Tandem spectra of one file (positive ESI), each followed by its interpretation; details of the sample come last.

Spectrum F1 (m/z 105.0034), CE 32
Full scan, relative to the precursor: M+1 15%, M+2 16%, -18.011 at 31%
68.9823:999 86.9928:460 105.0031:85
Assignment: Precursor loses H2O to 86.9928, 2 H2O to 68.9823. Retention 29 s.

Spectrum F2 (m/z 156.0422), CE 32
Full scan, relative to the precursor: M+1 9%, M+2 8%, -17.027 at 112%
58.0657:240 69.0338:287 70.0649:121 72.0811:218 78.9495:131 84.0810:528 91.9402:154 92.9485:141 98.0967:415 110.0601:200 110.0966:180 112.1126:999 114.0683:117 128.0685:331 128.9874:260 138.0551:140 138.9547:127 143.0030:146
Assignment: Ion formula probably C5H11KNO2+. The call may need more than this one scan. Much of the strong signal is not assigned to this ion. Retention 24 s.

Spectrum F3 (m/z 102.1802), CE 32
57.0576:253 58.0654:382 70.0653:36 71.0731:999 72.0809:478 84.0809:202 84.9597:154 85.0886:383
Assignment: Not annotated. The spectrum may be mixed. Retention 29 s.

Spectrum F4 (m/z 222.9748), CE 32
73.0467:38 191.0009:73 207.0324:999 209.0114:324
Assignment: Likely siloxane background ion. The spectrum may be mixed. Retention 25 s.

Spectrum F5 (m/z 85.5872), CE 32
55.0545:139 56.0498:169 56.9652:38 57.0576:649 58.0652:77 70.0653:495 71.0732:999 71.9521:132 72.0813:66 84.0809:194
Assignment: Not annotated. The spectrum may be mixed. Retention 28 s.

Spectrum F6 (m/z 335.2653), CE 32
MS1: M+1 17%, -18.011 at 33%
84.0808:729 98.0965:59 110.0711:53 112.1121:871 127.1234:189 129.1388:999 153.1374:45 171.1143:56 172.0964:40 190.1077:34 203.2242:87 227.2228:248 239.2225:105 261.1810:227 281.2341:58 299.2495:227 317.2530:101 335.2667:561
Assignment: Likely formula C15H34N4O4 ([M+H]+, ion C15H35N4O4+). Retention 28 s.
Assigned peaks: m/z 335.2667 C15H35N4O4+ precursor | m/z 281.2341 C15H29N4O+ loss of 3 H2O | m/z 261.1810 C12H25N2O4+ loss of C3H10N2 | m/z 239.2225 C13H27N4+ loss of C2H8O4 | m/z 227.2228 C12H27N4+ loss of C3H8O4 | m/z 129.1388 C7H17N2+ | m/z 127.1234 C7H15N2+ | m/z 112.1121 C7H14N+ | m/z 110.0711 C5H8N3+ | m/z 98.0965 C6H12N+ | m/z 84.0808 C5H10N+
Structure candidates for C15H34N4O4 [M+H]+, most likely first: NCCCNCCCCNCCCNC1OCC(O)C(O)C1O (in silico), p=0.06 | NCCCNCCCCNCCCNC1OC(CO)C(O)C1O (in silico), p=0.06 | none of these, p=0.88

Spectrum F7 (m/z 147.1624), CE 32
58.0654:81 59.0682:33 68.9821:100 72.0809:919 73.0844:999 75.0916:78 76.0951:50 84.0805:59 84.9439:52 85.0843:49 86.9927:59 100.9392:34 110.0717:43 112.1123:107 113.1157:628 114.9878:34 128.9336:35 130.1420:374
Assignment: Fragments with one fitting formula: 75.0916 C3H11N2+, 72.0809 C4H10N+, 58.0654 C3H8N+. The spectrum may be mixed. Retention 28 s.

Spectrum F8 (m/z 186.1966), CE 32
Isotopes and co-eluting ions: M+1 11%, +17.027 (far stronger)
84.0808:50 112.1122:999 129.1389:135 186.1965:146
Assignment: Likely formula C10H23N3 ([M+H]+, ion C10H24N3+). Retention 27 s.
Assigned peaks: m/z 186.1965 C10H24N3+ precursor | m/z 129.1389 C7H17N2+ loss of C3H7N | m/z 112.1122 C7H14N+ loss of C3H10N2 | m/z 84.0808 C5H10N+ loss of C5H14N2

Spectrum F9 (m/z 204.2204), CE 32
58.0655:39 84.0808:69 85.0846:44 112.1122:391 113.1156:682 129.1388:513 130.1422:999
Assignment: Fragments with one fitting formula: 129.1388 C7H17N2+. The spectrum may be mixed. Retention 27 s.

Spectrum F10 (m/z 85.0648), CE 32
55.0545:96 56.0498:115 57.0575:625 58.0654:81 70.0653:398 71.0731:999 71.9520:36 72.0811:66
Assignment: Fragments with one fitting formula: 56.0498 C3H6N+, 55.0545 C4H7+. The spectrum may be mixed. Retention 25 s.

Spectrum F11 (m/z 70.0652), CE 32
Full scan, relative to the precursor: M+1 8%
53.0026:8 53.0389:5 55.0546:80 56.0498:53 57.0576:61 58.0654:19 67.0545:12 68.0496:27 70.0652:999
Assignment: Ion formula probably C4H8N+. Retention 27 s.
Assigned peaks: m/z 70.0652 C4H8N+ precursor | m/z 56.0498 C3H6N+ loss of CH2 | m/z 53.0389 C4H5+ loss of NH3

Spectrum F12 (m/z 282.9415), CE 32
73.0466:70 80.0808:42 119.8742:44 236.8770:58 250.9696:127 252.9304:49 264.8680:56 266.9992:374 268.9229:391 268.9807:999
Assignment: Likely inorganic or metal-containing ion. The spectrum may be mixed. Retention 21 s.

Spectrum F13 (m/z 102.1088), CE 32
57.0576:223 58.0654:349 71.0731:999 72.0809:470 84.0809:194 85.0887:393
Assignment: Unknown. The spectrum may be mixed. Retention 27 s.

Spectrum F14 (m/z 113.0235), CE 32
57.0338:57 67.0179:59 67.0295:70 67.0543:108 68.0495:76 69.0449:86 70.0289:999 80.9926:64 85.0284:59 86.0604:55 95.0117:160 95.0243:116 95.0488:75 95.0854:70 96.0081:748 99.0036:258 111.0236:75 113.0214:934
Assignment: Ion formula probably C5H5O3+. The spectrum may be mixed. Retention 20 s.

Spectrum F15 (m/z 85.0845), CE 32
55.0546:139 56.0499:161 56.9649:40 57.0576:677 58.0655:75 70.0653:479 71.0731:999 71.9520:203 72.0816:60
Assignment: Likely formula C5H9N ([M+H]+, ion C5H10N+). What was isolated is the M+1 isotope of that ion. The spectrum may be mixed. Retention 28 s.

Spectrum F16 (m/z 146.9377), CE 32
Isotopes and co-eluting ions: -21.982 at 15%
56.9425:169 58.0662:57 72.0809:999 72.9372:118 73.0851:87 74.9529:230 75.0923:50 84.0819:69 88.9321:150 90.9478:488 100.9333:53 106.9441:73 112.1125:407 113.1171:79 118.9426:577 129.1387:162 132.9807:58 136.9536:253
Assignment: Likely inorganic or metal-containing ion. Retention 24 s.

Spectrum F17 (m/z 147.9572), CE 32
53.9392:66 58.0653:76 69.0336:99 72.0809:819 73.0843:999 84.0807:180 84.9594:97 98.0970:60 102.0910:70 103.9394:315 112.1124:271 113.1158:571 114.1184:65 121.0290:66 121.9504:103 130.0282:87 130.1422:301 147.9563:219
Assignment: Likely inorganic or metal-containing ion. A better scan would help confirm this. The spectrum may be mixed. Retention 25 s.

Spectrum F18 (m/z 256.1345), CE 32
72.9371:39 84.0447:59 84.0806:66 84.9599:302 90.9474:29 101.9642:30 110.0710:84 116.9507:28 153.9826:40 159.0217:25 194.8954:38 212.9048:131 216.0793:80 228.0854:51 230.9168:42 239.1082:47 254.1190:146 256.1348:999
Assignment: Reads as iron adduct ion (FeC10H24N4+). The spectrum may be mixed. Retention 28 s.

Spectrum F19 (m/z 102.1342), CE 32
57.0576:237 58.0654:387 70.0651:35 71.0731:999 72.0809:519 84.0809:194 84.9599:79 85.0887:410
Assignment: Unassigned. The spectrum may be mixed. Retention 28 s.

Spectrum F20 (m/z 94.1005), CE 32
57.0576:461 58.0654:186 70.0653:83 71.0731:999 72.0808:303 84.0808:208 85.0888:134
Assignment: No confident match or formula. The spectrum may be mixed. Retention 27 s.

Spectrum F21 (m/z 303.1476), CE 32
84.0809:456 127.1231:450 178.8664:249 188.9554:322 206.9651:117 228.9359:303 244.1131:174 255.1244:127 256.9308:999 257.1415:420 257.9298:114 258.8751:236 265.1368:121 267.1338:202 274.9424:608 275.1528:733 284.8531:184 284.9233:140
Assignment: Precursor loses CO to 275.1528, CH2O2 to 257.1415. Fragments with one fitting formula: 127.1231 C7H15N2+, 84.0809 C5H10N+. Often a marker: 84.0809 (lysine or pipecolate immonium); isomers are possible. Retention 28 s.

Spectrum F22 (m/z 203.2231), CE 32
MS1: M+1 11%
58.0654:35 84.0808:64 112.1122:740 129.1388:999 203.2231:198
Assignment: Likely formula C10H26N4 ([M+H]+, ion C10H27N4+). Class: Organonitrogen compounds. Retention 28 s.
Assigned peaks: m/z 203.2231 C10H27N4+ precursor | m/z 129.1388 C7H17N2+ loss of C3H10N2 | m/z 84.0808 C5H10N+ loss of C5H17N3
Structure candidates for C10H26N4 [M+H]+, most likely first: Spermine, NCCCNCCCCNCCCN, p=0.30 | none of these, p=0.70

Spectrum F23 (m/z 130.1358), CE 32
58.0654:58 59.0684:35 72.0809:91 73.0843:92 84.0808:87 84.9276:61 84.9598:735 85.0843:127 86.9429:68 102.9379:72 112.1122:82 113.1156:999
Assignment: Fragments with one fitting formula: 84.0808 C5H10N+, 72.0809 C4H10N+, 58.0654 C3H8N+. The spectrum may be mixed. Retention 29 s.

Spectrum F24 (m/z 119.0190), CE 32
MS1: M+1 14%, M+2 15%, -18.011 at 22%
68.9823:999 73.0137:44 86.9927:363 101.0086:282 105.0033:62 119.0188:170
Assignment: Reads as magnesium adduct ion (MgC2H7O4+). Retention 29 s.

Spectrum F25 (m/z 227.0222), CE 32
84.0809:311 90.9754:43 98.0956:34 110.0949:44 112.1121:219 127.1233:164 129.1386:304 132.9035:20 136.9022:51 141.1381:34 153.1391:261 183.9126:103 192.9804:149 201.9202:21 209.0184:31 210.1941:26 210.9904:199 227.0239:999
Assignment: Likely inorganic or metal-containing ion. A better scan would help confirm this. The spectrum may be mixed. Retention 25 s.

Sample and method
Source: Homo sapiens
Acquired on: Thermo Q Exactive HF-X Orbitrap
Birth outcome: Not-live birth
Material: seminal plasma
Clinical group: normal semen quality
This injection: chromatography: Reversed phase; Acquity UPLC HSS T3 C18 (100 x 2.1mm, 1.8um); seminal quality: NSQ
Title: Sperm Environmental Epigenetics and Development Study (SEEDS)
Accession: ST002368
